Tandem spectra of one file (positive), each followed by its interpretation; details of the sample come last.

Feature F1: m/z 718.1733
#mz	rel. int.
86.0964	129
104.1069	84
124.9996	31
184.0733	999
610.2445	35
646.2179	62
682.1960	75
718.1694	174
Fragments with one fitting formula: 104.1069 C5H14NO+, 86.0964 C5H12N+. tR 13.6 min.

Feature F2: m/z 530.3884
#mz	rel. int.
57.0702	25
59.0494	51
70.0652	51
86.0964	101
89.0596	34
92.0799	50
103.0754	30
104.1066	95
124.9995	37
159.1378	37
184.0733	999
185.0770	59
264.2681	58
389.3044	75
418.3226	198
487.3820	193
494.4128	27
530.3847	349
Mass differences fit HNCO to 487.3820. Fragments with one fitting formula: 104.1066 C5H14NO+, 86.0964 C5H12N+, 70.0652 C4H8N+, 59.0494 C3H7O+. tR 13.9 min.

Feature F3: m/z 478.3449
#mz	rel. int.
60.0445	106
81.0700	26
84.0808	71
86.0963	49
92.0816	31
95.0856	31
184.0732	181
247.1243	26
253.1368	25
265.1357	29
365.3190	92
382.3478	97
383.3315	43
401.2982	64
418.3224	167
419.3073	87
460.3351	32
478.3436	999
Mass differences fit H2O to 460.3351. Fragments with one fitting formula: 95.0856 C7H11+, 86.0963 C5H12N+, 84.0808 C5H10N+, 81.0700 C6H9+, 60.0445 C2H6NO+. Possible markers: 84.0808 (lysine or pipecolate immonium). tR 14.9 min.

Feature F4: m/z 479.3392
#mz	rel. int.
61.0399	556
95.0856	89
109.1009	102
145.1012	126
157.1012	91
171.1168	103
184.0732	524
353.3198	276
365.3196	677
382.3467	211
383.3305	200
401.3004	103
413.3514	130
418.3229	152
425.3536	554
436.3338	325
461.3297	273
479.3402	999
Mass differences fit H2O to 461.3297, HNCO to 436.3338. Fragments with one fitting formula: 171.1168 C13H15+, 157.1012 C12H13+, 145.1012 C11H13+, 109.1009 C8H13+, 95.0856 C7H11+. tR 15.3 min.

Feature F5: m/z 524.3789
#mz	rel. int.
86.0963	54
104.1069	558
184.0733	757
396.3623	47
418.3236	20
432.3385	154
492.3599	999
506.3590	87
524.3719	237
Fragments with one fitting formula: 104.1069 C5H14NO+, 86.0963 C5H12N+. Possible markers: 104.1069 (choline). tR 16.0 min.

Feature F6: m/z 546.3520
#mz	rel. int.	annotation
86.0963	130	C5H12N+
90.9765	66
104.1069	999	C5H14NO+
146.9817	154	C2H5NaO4P+
341.3041	91	C21H41O3+
487.2793	947	C23H45NaO7P+
546.3527	242	precursor
C26H54NNaO7P+; most likely C26H54NO7P as [M+Na]+. No structure assigned. Class: Glycerophospholipids. Estimated probability 0.96. tR 18.0 min.

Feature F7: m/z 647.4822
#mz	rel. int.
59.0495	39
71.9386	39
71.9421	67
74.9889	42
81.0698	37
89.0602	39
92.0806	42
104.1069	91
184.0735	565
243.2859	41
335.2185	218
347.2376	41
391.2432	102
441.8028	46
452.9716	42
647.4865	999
Fragments with one fitting formula: 104.1069 C5H14NO+, 89.0602 C4H9O2+, 81.0698 C6H9+, 59.0495 C3H7O+. Possible markers: 104.1069 (choline). tR 18.0 min.

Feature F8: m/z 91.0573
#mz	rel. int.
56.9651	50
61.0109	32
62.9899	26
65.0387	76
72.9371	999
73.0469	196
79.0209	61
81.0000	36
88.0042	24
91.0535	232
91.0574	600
Mass differences fit H2O to 73.0469. tR 19.5 min.

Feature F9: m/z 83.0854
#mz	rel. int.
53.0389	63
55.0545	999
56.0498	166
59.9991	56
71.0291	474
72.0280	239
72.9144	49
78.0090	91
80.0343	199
Composition C6H11+; not identified further. tR 19.7 min.

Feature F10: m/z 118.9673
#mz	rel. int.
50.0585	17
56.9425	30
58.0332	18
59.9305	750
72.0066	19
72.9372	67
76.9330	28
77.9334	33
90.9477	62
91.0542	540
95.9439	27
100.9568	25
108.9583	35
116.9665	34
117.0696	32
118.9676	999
Likely inorganic or metal-containing ion. Estimated probability 0.80. tR 19.9 min.

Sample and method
Source: Homo sapiens
Material: serum
Method: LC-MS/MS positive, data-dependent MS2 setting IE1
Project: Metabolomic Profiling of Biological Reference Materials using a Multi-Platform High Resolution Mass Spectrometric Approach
